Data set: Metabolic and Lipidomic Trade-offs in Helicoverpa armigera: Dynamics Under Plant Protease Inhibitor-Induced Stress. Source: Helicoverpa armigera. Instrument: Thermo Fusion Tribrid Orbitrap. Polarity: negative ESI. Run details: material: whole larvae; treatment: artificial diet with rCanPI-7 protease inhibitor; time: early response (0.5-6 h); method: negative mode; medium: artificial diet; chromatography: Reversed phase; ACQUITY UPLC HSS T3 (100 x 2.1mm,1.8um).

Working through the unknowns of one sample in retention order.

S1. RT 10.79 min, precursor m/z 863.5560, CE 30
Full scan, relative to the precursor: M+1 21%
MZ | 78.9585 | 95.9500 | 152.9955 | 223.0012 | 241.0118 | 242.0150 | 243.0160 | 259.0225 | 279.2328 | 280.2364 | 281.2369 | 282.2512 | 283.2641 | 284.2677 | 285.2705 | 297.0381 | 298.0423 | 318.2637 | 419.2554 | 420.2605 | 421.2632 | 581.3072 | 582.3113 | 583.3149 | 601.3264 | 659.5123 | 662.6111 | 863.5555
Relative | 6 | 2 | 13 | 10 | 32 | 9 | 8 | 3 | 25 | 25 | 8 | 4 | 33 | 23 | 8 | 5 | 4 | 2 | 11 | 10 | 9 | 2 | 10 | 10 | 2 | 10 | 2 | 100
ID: Likely the lipid PI 36:2 (C45H83O13P, [M-H]-). What was isolated is the M+2 isotope of that ion. Confidence 0.80.

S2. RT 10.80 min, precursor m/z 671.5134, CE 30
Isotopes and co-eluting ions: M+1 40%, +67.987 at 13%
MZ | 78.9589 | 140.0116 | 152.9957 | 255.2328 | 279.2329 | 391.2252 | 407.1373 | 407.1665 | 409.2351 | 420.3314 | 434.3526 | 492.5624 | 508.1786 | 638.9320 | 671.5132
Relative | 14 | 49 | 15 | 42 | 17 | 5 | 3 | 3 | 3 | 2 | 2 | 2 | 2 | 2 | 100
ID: Likely formula C37H73N2O6P ([M-H]-, ion C37H72N2O6P-). Confidence 0.76.
Peak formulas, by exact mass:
78.9589 = O3P-
140.0116 = C2H7NO4P-
152.9957 = C3H6O5P-
255.2328 = C16H31O2-
279.2329 = C18H31O2-
391.2252 = C19H36O6P-
671.5132 = precursor

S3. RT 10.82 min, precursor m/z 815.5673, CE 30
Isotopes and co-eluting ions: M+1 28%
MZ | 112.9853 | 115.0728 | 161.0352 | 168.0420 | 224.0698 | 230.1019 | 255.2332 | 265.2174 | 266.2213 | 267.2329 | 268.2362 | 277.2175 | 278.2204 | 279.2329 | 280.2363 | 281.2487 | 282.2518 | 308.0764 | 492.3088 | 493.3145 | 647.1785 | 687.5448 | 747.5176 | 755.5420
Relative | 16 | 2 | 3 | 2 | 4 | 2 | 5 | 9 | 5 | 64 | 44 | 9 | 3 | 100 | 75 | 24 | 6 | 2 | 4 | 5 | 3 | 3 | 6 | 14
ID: Best ion formula, uncertain: C44H81NO10P-.

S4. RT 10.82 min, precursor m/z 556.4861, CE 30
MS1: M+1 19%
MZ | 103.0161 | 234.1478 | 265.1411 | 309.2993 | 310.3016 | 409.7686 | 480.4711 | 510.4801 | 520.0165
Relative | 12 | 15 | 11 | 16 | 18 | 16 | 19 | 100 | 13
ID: Best ion formula, uncertain: C33H64NO5-. What was isolated is the M+2 isotope of that ion.

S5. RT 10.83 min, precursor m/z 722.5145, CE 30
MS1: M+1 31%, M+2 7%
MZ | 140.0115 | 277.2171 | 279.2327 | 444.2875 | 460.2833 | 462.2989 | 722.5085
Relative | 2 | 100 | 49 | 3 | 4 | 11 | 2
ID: Likely the lipid PE O-36:5 (C41H74NO7P, [M-H]-). Confidence 0.84.
Peak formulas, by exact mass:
277.2171 = C18H29O2-
279.2327 = C18H31O2-
460.2833 = C23H43NO6P-
462.2989 = C23H45NO6P-
722.5085 = precursor

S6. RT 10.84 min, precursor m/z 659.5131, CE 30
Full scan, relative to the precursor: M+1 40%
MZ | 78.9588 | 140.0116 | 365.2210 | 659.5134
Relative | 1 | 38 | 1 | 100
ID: Likely the lipid PE-Cer 34:1;O2 (C36H73N2O6P, [M-H]-). Confidence 0.84.
Peak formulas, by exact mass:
140.0116 = C2H7NO4P-
659.5134 = precursor

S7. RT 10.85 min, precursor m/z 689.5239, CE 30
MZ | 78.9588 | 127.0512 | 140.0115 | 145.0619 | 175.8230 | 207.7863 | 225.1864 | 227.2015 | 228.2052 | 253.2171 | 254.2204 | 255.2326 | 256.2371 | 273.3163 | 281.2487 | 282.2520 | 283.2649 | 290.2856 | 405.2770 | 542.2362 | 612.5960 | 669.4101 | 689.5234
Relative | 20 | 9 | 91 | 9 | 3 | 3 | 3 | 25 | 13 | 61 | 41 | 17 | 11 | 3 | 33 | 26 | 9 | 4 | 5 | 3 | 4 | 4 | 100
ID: Best ion formula, uncertain: C37H74N2O7P-. Confidence 0.61. The spectrum may be mixed.
Peak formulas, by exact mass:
78.9588 = O3P-
127.0512 = C5H7N2O2-
140.0115 = C2H7NO4P-
145.0619 = C5H9N2O3-
227.2015 = C14H27O2-
253.2171 = C16H29O2-
255.2326 = C16H31O2-
281.2487 = C18H33O2-
283.2649 = C18H35O2-
405.2770 = C21H42O5P-
689.5234 = precursor

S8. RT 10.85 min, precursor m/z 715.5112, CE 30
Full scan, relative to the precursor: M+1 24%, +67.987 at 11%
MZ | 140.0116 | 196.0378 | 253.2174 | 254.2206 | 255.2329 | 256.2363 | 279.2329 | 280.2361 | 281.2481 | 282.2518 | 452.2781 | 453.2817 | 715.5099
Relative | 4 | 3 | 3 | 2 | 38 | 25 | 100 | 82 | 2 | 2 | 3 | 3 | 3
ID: Likely the lipid PE 34:2 (C39H74NO8P, [M-H]-). What was isolated is the M+1 isotope of that ion. Confidence 0.88.

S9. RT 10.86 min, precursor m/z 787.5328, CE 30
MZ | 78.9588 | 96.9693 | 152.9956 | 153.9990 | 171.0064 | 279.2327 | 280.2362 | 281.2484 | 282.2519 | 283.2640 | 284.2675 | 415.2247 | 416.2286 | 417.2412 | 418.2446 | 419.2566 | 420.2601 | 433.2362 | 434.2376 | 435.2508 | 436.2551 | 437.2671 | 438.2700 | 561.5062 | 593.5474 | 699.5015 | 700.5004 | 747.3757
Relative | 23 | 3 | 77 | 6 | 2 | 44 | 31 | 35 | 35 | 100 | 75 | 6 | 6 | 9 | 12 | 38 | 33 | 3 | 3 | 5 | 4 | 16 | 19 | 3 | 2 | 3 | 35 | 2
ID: [M-H]- of PS 36:2, C42H78NO10P. What was isolated is the M+1 isotope of that ion. Confidence 0.91.

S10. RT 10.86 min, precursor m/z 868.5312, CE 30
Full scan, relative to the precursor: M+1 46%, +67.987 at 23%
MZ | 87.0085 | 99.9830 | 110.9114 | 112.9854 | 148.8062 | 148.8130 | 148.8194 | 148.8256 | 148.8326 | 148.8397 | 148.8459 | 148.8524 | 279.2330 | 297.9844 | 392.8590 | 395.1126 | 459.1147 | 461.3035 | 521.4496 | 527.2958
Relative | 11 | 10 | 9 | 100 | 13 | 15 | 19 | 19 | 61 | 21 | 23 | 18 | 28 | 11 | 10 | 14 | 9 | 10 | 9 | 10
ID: Best ion formula, uncertain: C46H79NO12P-. A better scan would help confirm this. Some main peaks are unassigned, so the spectrum may be mixed.

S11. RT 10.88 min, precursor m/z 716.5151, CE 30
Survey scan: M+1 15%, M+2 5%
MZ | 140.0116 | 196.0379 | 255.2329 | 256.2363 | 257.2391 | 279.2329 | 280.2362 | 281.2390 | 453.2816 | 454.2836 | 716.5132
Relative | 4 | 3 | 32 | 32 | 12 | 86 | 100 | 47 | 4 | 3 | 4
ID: Best ion formula, uncertain: C39H73NO8P-. What was isolated is the M+2 isotope of that ion. Confidence 0.72.

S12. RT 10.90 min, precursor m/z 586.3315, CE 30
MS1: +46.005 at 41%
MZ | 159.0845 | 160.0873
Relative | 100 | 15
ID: Ranked ion formulas (unconfirmed): C32H48N3O5S- (100% of fragment height).

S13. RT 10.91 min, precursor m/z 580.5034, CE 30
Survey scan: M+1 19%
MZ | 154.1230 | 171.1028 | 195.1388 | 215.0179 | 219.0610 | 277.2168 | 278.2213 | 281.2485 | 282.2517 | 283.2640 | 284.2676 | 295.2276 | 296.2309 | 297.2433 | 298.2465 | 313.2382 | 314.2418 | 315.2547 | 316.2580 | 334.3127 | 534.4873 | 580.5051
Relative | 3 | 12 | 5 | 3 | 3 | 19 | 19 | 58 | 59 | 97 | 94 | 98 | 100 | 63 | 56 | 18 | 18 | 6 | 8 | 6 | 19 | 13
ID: Best ion formula, uncertain: C36H67O5-. What was isolated is the M+1 isotope of that ion. Confidence 0.86.

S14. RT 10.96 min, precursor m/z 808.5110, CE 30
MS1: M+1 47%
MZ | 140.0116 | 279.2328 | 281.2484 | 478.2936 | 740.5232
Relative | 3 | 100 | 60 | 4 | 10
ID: Likely the lipid PE 36:3 (C41H76NO8P, [M-H+HCOONa]-). This ion alone may not settle the call. Confidence 0.87.
Peak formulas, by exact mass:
279.2328 = C18H31O2-
281.2484 = C18H33O2-

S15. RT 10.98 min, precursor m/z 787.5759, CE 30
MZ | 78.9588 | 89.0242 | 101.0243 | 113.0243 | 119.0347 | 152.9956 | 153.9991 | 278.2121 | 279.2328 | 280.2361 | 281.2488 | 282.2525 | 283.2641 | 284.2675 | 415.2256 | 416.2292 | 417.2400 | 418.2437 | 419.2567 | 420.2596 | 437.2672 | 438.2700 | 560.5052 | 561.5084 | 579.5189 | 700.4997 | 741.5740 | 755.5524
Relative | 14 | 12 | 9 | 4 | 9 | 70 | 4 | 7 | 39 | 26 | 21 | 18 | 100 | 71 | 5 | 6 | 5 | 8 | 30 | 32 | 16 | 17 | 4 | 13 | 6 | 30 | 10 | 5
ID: Not annotated. The spectrum may be mixed.

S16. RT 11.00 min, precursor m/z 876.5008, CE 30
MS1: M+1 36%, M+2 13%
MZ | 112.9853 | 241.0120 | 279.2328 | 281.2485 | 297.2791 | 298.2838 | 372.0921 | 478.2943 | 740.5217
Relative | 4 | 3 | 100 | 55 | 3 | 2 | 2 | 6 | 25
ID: Best ion formula, uncertain: C45H76NNaO12P-. This ion alone may not settle the call. Confidence 0.85.
Peak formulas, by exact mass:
112.9853 = C2H2NaO4-
279.2328 = C18H31O2-
281.2485 = C18H33O2-

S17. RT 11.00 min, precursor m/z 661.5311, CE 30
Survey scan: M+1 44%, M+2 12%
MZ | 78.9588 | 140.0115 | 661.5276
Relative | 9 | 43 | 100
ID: Tentatively the lipid PE-Cer 34:0;O2 (C36H75N2O6P, [M-H]-). Confidence 0.51.
Peak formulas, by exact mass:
78.9588 = O3P-
140.0115 = C2H7NO4P-
661.5276 = precursor

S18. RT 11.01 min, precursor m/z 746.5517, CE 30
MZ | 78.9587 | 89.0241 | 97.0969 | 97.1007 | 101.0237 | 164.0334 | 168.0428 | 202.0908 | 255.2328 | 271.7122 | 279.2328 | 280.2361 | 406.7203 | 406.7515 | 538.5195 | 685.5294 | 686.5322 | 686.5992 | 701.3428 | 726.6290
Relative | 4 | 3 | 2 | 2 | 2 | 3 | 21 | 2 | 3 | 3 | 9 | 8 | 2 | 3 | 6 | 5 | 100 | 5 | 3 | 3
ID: Best ion formula, uncertain: C40H78N2O8P-. What was isolated is the M+1 isotope of that ion.

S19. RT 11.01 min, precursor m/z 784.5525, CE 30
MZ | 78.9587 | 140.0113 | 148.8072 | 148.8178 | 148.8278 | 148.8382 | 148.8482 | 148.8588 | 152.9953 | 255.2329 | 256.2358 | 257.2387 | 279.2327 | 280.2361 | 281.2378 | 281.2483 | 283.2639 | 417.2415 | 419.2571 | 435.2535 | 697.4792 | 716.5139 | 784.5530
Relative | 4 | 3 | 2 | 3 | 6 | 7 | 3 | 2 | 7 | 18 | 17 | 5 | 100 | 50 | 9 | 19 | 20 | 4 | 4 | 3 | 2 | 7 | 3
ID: Best ion formula, uncertain: C43H79NO9P-. Confidence 0.71. The spectrum may be mixed.
Peak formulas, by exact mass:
152.9953 = C3H6O5P-
255.2329 = C16H31O2-
279.2327 = C18H31O2-
281.2483 = C18H33O2-
283.2639 = C18H35O2-
784.5530 = precursor
